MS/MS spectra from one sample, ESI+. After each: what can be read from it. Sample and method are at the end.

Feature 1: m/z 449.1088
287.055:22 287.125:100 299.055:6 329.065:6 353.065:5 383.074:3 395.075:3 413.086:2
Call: Composition C21H21O11+; not identified further. Retention 4.6 min.

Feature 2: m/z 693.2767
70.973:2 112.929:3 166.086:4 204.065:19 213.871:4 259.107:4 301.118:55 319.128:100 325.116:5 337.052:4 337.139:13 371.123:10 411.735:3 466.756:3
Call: C35H41N4O11+; most likely C35H40N4O11 as [M+H]+. No structure assigned. Class: Tetrapyrroles and derivatives. Retention 4.6 min.
Annotated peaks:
166.086 = C9H12NO2+
204.065 = C11H10NO3+
259.107 = C14H15N2O3+
301.118 = C16H17N2O4+
319.128 = C16H19N2O5+
337.139 = C16H21N2O6+
371.123 = C19H19N2O6+
Ranked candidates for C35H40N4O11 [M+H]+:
COC(=O)C1C(=O)c2c([nH]c(Cc3[nH]c(C=O)c(C)c3CCO)c2C)C1c1[nH]c(C=C2NC(=O)C(C(O)CO)=C2CO)c(C)c1CCC(=O)O (in silico), p=0.11
other, p=0.89

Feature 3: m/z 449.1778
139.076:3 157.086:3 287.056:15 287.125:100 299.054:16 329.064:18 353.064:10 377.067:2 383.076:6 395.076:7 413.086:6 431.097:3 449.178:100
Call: Best ion formula, uncertain: C21H30NaO9+. This scan alone may not settle the call. Retention 4.6 min.
Annotated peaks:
287.125 = C15H20NaO4+
449.178 = C21H30NaO9+ precursor

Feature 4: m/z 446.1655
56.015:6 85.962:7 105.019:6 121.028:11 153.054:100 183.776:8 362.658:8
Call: C19H28NO11+; most likely C19H24O11 as [M+NH4]+. No structure assigned. This scan alone may not settle the call. Retention 4.6 min.
Annotated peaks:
105.019 = C3H5O4+
121.028 = C7H5O2+
153.054 = C8H9O3+
Ranked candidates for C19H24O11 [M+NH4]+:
C=CCc1cc(OC)c(O)c(OC2OC(COC(=O)CC(=O)O)C(O)C(O)C2O)c1 (in silico), p=0.10
other, p=0.90

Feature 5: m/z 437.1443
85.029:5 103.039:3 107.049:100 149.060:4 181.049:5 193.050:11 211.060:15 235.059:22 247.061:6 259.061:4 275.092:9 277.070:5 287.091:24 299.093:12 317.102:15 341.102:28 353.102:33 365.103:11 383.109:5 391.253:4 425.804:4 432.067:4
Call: Likely Nothofagin, O=C(CCc1ccc(O)cc1)c1c(O)cc(O)c(C2OC(CO)C(O)C(O)C2O)c1O or a close isomer (C21H24O10, [M+H]+). Retention 4.7 min.
Annotated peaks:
85.029 = C4H5O2+
107.049 = C7H7O+
149.060 = C9H9O2+
181.049 = C9H9O4+
193.050 = C10H9O4+
211.060 = C10H11O5+
247.061 = C13H11O5+
275.092 = C15H15O5+
277.070 = C14H13O6+
287.091 = C16H15O5+
299.093 = C17H15O5+
317.102 = C17H17O6+
341.102 = C19H17O6+
353.102 = C20H17O6+
365.103 = C21H17O6+
Ranked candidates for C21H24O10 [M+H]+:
Nothofagin, O=C(CCc1ccc(O)cc1)c1c(O)cc(O)c(C2OC(CO)C(O)C(O)C2O)c1O, p=0.47
Phloridzin, O=C(CCc1ccc(O)cc1)c1c(O)cc(O)cc1OC1OC(CO)C(O)C(O)C1O, p=0.03
other, p=0.50

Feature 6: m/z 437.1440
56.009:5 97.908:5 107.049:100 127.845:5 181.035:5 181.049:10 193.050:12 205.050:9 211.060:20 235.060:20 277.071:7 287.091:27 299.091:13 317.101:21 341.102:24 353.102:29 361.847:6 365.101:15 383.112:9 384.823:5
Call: Likely Nothofagin, O=C(CCc1ccc(O)cc1)c1c(O)cc(O)c(C2OC(CO)C(O)C(O)C2O)c1O or a close isomer (C21H24O10, [M+H]+). Retention 4.7 min.
Annotated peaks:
107.049 = C7H7O+
181.035 = C5H9O7+
181.049 = C9H9O4+
193.050 = C10H9O4+
205.050 = C11H9O4+
211.060 = C10H11O5+
235.060 = C12H11O5+
277.071 = C14H13O6+
287.091 = C16H15O5+
299.091 = C17H15O5+
317.101 = C17H17O6+
341.102 = C19H17O6+
353.102 = C20H17O6+
365.101 = C21H17O6+
383.112 = C21H19O7+
Ranked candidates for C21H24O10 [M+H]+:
Nothofagin, O=C(CCc1ccc(O)cc1)c1c(O)cc(O)c(C2OC(CO)C(O)C(O)C2O)c1O, p=0.46
Phloridzin, O=C(CCc1ccc(O)cc1)c1c(O)cc(O)cc1OC1OC(CO)C(O)C(O)C1O, p=0.03
other, p=0.51

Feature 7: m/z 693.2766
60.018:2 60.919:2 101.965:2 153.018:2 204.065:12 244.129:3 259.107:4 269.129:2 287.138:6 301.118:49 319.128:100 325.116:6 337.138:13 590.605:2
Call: Best ion formula, uncertain: C35H41N4O11+. Retention 4.7 min.
Annotated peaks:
204.065 = C9H8N4O2+•
259.107 = C14H15N2O3+
301.118 = C16H17N2O4+
319.128 = C16H19N2O5+
337.138 = C16H21N2O6+

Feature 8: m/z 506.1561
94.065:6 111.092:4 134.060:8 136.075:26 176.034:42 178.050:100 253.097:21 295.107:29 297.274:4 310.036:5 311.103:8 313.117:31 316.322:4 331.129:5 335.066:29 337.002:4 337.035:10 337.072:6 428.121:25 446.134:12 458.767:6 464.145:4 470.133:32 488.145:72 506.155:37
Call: Mass differences fit H2O to 488.145, C2H4O2 to 446.134. Fragments with one fitting formula: 94.065 C6H8N+. Tentative formulas, best first: C26H24N3O8+ (95% of fragment height). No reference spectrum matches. Retention 4.7 min.

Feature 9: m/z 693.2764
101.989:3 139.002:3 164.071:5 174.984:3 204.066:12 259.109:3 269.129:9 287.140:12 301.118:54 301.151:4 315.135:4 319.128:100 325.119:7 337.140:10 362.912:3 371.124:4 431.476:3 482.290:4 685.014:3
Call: C35H41N4O11+; most likely C35H40N4O11 as [M+H]+. No structure assigned. Retention 4.7 min.
Annotated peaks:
164.071 = C9H10NO2+
204.066 = C11H10NO3+
269.129 = C16H17N2O2+
287.140 = C16H19N2O3+
301.118 = C16H17N2O4+
319.128 = C16H19N2O5+
325.119 = C18H17N2O4+
337.140 = C16H21N2O6+
Ranked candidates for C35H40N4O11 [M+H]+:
COC(=O)C1C(=O)c2c([nH]c(Cc3[nH]c(C=O)c(C)c3CCO)c2C)C1c1[nH]c(C=C2NC(=O)C(C(O)CO)=C2CO)c(C)c1CCC(=O)O (in silico), p=0.11
other, p=0.89

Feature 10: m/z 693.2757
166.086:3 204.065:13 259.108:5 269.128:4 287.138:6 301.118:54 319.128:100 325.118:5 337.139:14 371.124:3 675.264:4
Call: C35H41N4O11+; most likely C35H40N4O11 as [M+H]+. No structure assigned. Retention 4.8 min.
Annotated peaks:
204.065 = C11H10NO3+
259.108 = C14H15N2O3+
269.128 = C16H17N2O2+
287.138 = C16H19N2O3+
301.118 = C16H17N2O4+
319.128 = C16H19N2O5+
325.118 = C18H17N2O4+
337.139 = C16H21N2O6+
Ranked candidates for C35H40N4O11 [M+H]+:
COC(=O)C1C(=O)c2c([nH]c(Cc3[nH]c(C=O)c(C)c3CCO)c2C)C1c1[nH]c(C=C2NC(=O)C(C(O)CO)=C2CO)c(C)c1CCC(=O)O (in silico), p=0.11
other, p=0.89

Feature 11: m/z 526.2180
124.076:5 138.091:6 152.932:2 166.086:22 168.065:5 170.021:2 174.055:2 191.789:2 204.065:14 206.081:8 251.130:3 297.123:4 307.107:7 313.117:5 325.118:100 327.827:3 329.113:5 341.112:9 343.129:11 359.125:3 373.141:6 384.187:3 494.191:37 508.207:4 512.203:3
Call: C27H32N3O8+; most likely C27H31N3O8 as [M+H]+. No structure assigned. Class: Tetrapyrroles and derivatives. Retention 4.8 min.
Annotated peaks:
124.076 = C7H10NO+
138.091 = C8H12NO+
166.086 = C9H12NO2+
168.065 = C8H10NO3+
204.065 = C11H10NO3+
206.081 = C11H12NO3+
307.107 = C18H15N2O3+
313.117 = C17H17N2O4+
325.118 = C18H17N2O4+
329.113 = C17H17N2O5+
341.112 = C18H17N2O5+
343.129 = C18H19N2O5+
373.141 = C19H21N2O6+
494.191 = C26H28N3O7+

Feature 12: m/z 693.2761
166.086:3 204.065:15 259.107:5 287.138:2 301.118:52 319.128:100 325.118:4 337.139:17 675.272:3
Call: C35H41N4O11+; most likely C35H40N4O11 as [M+H]+. No structure assigned. Retention 4.8 min.
Annotated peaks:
204.065 = C11H10NO3+
259.107 = C14H15N2O3+
301.118 = C16H17N2O4+
319.128 = C16H19N2O5+
325.118 = C18H17N2O4+
337.139 = C16H21N2O6+
Ranked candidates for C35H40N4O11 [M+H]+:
COC(=O)C1C(=O)c2c([nH]c(Cc3[nH]c(C=O)c(C)c3CCO)c2C)C1c1[nH]c(C=C2NC(=O)C(C(O)CO)=C2CO)c(C)c1CCC(=O)O (in silico), p=0.11
other, p=0.89

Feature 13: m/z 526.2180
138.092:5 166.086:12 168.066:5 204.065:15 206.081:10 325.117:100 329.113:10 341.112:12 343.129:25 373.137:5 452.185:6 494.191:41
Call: C27H32N3O8+; most likely C27H31N3O8 as [M+H]+. No structure assigned. Class: Tetrapyrroles and derivatives. Retention 4.8 min.
Annotated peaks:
138.092 = C8H12NO+
166.086 = C9H12NO2+
168.066 = C8H10NO3+
204.065 = C11H10NO3+
206.081 = C11H12NO3+
325.117 = C18H17N2O4+
329.113 = C17H17N2O5+
341.112 = C15H19NO8+•
343.129 = C18H19N2O5+
494.191 = C26H28N3O7+

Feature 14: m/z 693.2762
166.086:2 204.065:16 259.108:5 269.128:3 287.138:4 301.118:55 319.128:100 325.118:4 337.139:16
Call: Best ion formula, uncertain: C35H41N4O11+. Retention 4.8 min.
Annotated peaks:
204.065 = C11H10NO3+
259.108 = C14H15N2O3+
301.118 = C16H17N2O4+
319.128 = C16H19N2O5+
337.139 = C16H21N2O6+

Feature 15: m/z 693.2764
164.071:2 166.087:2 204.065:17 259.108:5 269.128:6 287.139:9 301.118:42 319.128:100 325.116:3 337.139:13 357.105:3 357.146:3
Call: Best ion formula, uncertain: C35H41N4O11+. Retention 4.8 min.
Annotated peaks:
204.065 = C11H10NO3+
259.108 = C14H15N2O3+
269.128 = C16H17N2O2+
287.139 = C16H19N2O3+
301.118 = C16H17N2O4+
319.128 = C16H19N2O5+
337.139 = C16H21N2O6+

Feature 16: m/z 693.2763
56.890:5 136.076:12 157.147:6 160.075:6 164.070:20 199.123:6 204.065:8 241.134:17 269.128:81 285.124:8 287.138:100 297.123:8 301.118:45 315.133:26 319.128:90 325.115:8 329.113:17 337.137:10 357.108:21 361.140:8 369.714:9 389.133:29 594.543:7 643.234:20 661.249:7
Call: C35H41N4O11+; most likely C35H40N4O11 as [M+H]+. No structure assigned. Retention 4.8 min.
Annotated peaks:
136.076 = C8H10NO+
164.070 = C9H10NO2+
199.123 = C13H15N2+
204.065 = C11H10NO3+
241.134 = C15H17N2O+
269.128 = C16H17N2O2+
285.124 = C16H17N2O3+
287.138 = C16H19N2O3+
297.123 = C17H17N2O3+
301.118 = C16H17N2O4+
315.133 = C17H19N2O4+
319.128 = C16H19N2O5+
325.115 = C13H17N4O6+
329.113 = C17H17N2O5+
357.108 = C18H17N2O6+
361.140 = C18H21N2O6+
389.133 = C19H21N2O7+
661.249 = C34H37N4O10+

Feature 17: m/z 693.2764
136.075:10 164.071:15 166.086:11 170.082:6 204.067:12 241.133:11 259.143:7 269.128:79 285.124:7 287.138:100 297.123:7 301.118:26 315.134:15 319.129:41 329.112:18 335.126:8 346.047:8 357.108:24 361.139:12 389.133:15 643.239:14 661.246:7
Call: C35H41N4O11+; most likely C35H40N4O11 as [M+H]+. No structure assigned. Retention 4.8 min.
Annotated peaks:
136.075 = C8H10NO+
164.071 = C9H10NO2+
166.086 = C9H12NO2+
170.082 = C8H12NO3+
204.067 = C11H10NO3+
241.133 = C15H17N2O+
269.128 = C16H17N2O2+
285.124 = C16H17N2O3+
287.138 = C16H19N2O3+
297.123 = C17H17N2O3+
301.118 = C16H17N2O4+
315.134 = C17H19N2O4+
319.129 = C16H19N2O5+
329.112 = C17H17N2O5+
335.126 = C16H19N2O6+
357.108 = C18H17N2O6+
361.139 = C18H21N2O6+
643.239 = C34H35N4O9+

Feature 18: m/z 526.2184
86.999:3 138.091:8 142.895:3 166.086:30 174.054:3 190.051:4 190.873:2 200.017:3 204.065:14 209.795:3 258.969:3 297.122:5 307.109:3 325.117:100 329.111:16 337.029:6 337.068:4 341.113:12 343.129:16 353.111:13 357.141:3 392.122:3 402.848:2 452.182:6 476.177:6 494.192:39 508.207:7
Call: C27H32N3O8+; most likely C27H31N3O8 as [M+H]+. No structure assigned. Retention 4.9 min.
Annotated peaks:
138.091 = C8H12NO+
166.086 = C9H12NO2+
204.065 = C11H10NO3+
325.117 = C18H17N2O4+
329.111 = C14H19NO8+•
337.068 = C14H13N2O8+
341.113 = C18H17N2O5+
343.129 = C18H19N2O5+
353.111 = C16H19NO8+•
452.182 = C24H26N3O6+
494.192 = C26H28N3O7+
508.207 = C27H30N3O7+

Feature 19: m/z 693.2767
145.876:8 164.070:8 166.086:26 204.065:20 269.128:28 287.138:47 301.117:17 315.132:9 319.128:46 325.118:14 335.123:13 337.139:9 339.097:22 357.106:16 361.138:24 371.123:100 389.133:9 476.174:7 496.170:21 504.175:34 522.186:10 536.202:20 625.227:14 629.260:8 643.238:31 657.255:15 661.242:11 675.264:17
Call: C35H41N4O11+; most likely C35H40N4O11 as [M+H]+. No structure assigned. This scan alone may not settle the call. Retention 4.9 min.
Annotated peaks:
164.070 = C9H10NO2+
166.086 = C9H12NO2+
269.128 = C16H17N2O2+
287.138 = C16H19N2O3+
301.117 = C16H17N2O4+
319.128 = C16H19N2O5+
325.118 = C18H17N2O4+
335.123 = C16H19N2O6+
337.139 = C16H21N2O6+
339.097 = C18H15N2O5+
361.138 = C18H21N2O6+
371.123 = C19H19N2O6+
504.175 = C24H28N2O10+•
522.186 = C27H28N3O8+
536.202 = C28H30N3O8+
629.260 = C34H37N4O8+
643.238 = C34H35N4O9+
657.255 = C35H37N4O9+
675.264 = C35H39N4O10+

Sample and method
Organism or sample type: Cissus rotundifolia
Mass spectrometer: Orbitrap Fusion
Sample: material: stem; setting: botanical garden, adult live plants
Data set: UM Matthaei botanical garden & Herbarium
